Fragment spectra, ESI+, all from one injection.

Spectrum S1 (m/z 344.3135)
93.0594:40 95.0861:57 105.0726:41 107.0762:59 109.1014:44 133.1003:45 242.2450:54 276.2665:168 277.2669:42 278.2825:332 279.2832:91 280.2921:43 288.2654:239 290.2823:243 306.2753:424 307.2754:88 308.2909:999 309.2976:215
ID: Best ion formula, uncertain: C20H42NO3+. This scan alone may not settle the call. RT = 437 s

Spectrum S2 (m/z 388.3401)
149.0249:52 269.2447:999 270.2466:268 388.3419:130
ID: Ion C22H46NO4+, likely [M]+ of C22H46NO4; structure open. RT = 463 s.
Possible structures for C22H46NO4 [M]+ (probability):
- CCCCCCCCCCCCCCC(=O)OCC[N+](C)(CCO)CCO (in silico), p=0.14
- CCCCCCCCCCCCCC(=O)OCCC[N+](C)(C)CC(O)CO (in silico), p=0.03
- CCCCCCCCCCCCCC(=O)OCCC[N+](C)(CCO)CCO (in silico), p=0.03
- none of these, p=0.80
Peak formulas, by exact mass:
- 269.2447 C17H33O2+
- 388.3419 C22H46NO4+ precursor

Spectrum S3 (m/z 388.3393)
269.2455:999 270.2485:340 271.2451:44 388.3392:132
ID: Ion C22H46NO4+, likely [M]+ of C22H46NO4; structure open. RT = 464 s.
Possible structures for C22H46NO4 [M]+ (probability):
- CCCCCCCCCCCCCCC(=O)OCC[N+](C)(CCO)CCO (in silico), p=0.14
- CCCCCCCCCCCCCC(=O)OCCC[N+](C)(CCO)CCO (in silico), p=0.03
- none of these, p=0.83
Peak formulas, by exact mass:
- 269.2455 C17H33O2+
- 271.2451 C20H31+
- 388.3392 C22H46NO4+ precursor

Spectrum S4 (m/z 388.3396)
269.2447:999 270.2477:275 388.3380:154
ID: Ion C22H46NO4+, likely [M]+ of C22H46NO4; structure open. RT = 465 s.
Possible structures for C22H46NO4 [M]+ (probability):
- CCCCCCCCCCCCCCC(=O)OCC[N+](C)(CCO)CCO (in silico), p=0.15
- none of these, p=0.85
Peak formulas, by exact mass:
- 269.2447 C17H33O2+
- 388.3380 C22H46NO4+ precursor

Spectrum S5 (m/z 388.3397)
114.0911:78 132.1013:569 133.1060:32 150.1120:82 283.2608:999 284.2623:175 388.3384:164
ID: Likely 2-[bis(2-hydroxyethyl)amino]ethyl hexadecanoate, CCCCCCCCCCCCCCCC(=O)OCCN(CCO)CCO or a close isomer (C22H45NO4, [M+H]+). Class: Fatty Acyls. RT = 486 s.
Possible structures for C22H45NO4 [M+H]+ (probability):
- 2-[bis(2-hydroxyethyl)amino]ethyl hexadecanoate, CCCCCCCCCCCCCCCC(=O)OCCN(CCO)CCO, p=0.71
- none of these, p=0.29
Peak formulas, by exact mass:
- 114.0911 C6H12NO+
- 132.1013 C6H14NO2+
- 150.1120 C6H16NO3+
- 283.2608 C18H35O2+
- 388.3384 C22H46NO4+ precursor

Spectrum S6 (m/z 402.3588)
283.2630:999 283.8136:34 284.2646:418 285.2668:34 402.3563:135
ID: Likely 2-hexadecanoyloxyethyl-bis(2-hydroxyethyl)-methylazanium, CCCCCCCCCCCCCCCC(=O)OCC[N+](C)(CCO)CCO or a close isomer (C23H48NO4, [M]+). RT = 489 s.
Possible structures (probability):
- 2-hexadecanoyloxyethyl-bis(2-hydroxyethyl)-methylazanium, CCCCCCCCCCCCCCCC(=O)OCC[N+](C)(CCO)CCO as [M]+, p=0.70
- 2-[2-[2-(methylamino)ethoxy]ethoxy]ethyl hexadecanoate, CCCCCCCCCCCCCCCC(=O)OCCOCCOCCNC as [M+H]+, p=0.03
- none of these, p=0.27
Peak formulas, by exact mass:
- 283.2630 C18H35O2+
- 402.3563 C23H48NO4+ precursor

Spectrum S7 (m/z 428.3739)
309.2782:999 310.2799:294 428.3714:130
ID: [M]+ of C25H50NO4; a weak lead is CCCCCCCCC=CCCCCCCCC(=O)OCC[N+](C)(CCO)CCO or something close to it. RT = 500 s.
Possible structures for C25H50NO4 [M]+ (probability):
- CCCCCCCCC=CCCCCCCCC(=O)OCC[N+](C)(CCO)CCO, p=0.59
- none of these, p=0.41
Peak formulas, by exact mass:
- 309.2782 C20H37O2+
- 428.3714 C25H50NO4+ precursor

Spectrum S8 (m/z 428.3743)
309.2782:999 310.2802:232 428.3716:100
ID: [M]+ of C25H50NO4; a weak lead is CCCCCCCCC=CCCCCCCCC(=O)OCC[N+](C)(CCO)CCO or something close to it. RT = 501 s.
Possible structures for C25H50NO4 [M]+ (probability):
- CCCCCCCCC=CCCCCCCCC(=O)OCC[N+](C)(CCO)CCO, p=0.59
- none of these, p=0.41
Peak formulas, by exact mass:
- 309.2782 C20H37O2+
- 428.3716 C25H50NO4+ precursor

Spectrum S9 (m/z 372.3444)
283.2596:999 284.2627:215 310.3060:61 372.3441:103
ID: Best ion formula, uncertain: C22H46NO3+. This scan alone may not settle the call. RT = 503 s.
Possible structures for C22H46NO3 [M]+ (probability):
- 2-hexadecanoyloxyethyl-(2-hydroxyethyl)-dimethylazanium, CCCCCCCCCCCCCCCC(=O)OCC[N+](C)(C)CCO, p=0.31
- none of these, p=0.69
Peak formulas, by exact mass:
- 283.2596 C18H35O2+ (loss of C4H11NO)
- 372.3441 C22H46NO3+ precursor

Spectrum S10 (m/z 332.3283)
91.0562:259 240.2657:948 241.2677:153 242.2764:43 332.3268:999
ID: [M]+ of C23H42N; a weak lead is dodecyl-[(4-ethylphenyl)methyl]-dimethylazanium, CCCCCCCCCCCC[N+](C)(C)Cc1ccc(CC)cc1 or something close to it. This scan alone may not settle the call. RT = 506 s.
Possible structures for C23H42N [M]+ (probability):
- dodecyl-[(4-ethylphenyl)methyl]-dimethylazanium, CCCCCCCCCCCC[N+](C)(C)Cc1ccc(CC)cc1, p=0.54
- none of these, p=0.46
Peak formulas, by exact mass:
- 240.2657 C16H34N+ (loss of C7H8)

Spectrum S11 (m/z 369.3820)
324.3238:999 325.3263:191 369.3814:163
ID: Likely Stearamidopropyl dimethylamine, CCCCCCCCCCCCCCCCCC(=O)NCCCN(C)C or a close isomer (C23H48N2O, [M+H]+). Class: Fatty Acyls. RT = 522 s.
Possible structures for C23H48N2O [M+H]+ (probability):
- Stearamidopropyl dimethylamine, CCCCCCCCCCCCCCCCCC(=O)NCCCN(C)C, p=0.80
- none of these, p=0.20
Peak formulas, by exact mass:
- 324.3238 C21H42NO+ (loss of C2H7N)
- 369.3814 C23H49N2O+ precursor

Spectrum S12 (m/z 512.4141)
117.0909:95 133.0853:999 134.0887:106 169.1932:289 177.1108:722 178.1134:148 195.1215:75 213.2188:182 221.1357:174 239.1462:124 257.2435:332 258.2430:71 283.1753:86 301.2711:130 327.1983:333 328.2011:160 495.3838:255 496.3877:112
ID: [M+NH4]+ of C26H54O8; a weak lead is Dodecylheptaglycol, CCCCCCCCCCCCOCCOCCOCCOCCOCCOCCOCCO or something close to it. RT = 522 s.
Possible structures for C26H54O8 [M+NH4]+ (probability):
- Dodecylheptaglycol, CCCCCCCCCCCCOCCOCCOCCOCCOCCOCCOCCO, p=0.64
- none of these, p=0.36
Peak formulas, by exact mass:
- 117.0909 C6H13O2+
- 133.0853 C6H13O3+
- 169.1932 C12H25+
- 177.1108 C8H17O4+
- 195.1215 C8H19O5+
- 213.2188 C14H29O+
- 221.1357 C10H21O5+
- 239.1462 C10H23O6+
- 258.2430 C15H32NO2+
- 283.1753 C12H27O7+
- 327.1983 C14H31O8+
- 495.3838 C26H55O8+ (loss of NH3)

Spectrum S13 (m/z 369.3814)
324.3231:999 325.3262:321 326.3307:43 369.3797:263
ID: Likely Stearamidopropyl dimethylamine, CCCCCCCCCCCCCCCCCC(=O)NCCCN(C)C or a close isomer (C23H48N2O, [M+H]+). RT = 523 s.
Possible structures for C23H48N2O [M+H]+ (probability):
- Stearamidopropyl dimethylamine, CCCCCCCCCCCCCCCCCC(=O)NCCCN(C)C, p=0.80
- none of these, p=0.20
Peak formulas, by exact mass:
- 324.3231 C21H42NO+ (loss of C2H7N)
- 369.3797 C23H49N2O+ precursor

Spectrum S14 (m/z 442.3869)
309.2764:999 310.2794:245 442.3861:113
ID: Best ion formula, uncertain: C26H52NO4+. This scan alone may not settle the call. RT = 528 s.
Peak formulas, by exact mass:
- 309.2764 C20H37O2+
- 442.3861 C26H52NO4+ precursor

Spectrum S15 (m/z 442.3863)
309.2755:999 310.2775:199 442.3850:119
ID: Best ion formula, uncertain: C26H52NO4+. This scan alone may not settle the call. RT = 530 s.
Peak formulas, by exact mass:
- 309.2755 C20H37O2+
- 442.3850 C26H52NO4+ precursor

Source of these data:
Study organism: Homo sapiens
Mass spectrometer: maXis
Preparation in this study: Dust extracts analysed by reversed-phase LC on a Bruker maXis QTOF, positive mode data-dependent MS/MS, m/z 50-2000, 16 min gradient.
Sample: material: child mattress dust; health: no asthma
Dataset: Mattress Dust
